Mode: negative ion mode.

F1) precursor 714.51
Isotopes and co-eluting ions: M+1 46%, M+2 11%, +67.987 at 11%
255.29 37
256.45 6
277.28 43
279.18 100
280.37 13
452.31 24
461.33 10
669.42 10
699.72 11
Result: Tentative composition C39H73NO8P-. The call may need more than this one scan. Elutes at 4725 s. Collision energy 35.

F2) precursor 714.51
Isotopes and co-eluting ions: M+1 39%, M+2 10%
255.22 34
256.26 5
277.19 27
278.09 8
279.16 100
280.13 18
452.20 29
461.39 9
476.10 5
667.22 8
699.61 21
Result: Tentative composition C39H73NO8P-. The call may need more than this one scan. Elutes at 4732 s. Collision energy 35.

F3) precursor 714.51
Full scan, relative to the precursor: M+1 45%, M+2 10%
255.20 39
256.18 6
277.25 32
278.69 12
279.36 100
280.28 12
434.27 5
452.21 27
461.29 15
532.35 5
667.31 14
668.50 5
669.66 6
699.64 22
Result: Tentative composition C39H73NO8P-. The call may need more than this one scan. Elutes at 4736 s. Collision energy 35.

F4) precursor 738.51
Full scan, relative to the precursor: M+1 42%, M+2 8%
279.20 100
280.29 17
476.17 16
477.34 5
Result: Tentative composition C41H73NO8P-. The call may need more than this one scan. Elutes at 4750 s. Collision energy 35.

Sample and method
Mass spectrometer: Thermo Scientific LTQ FT
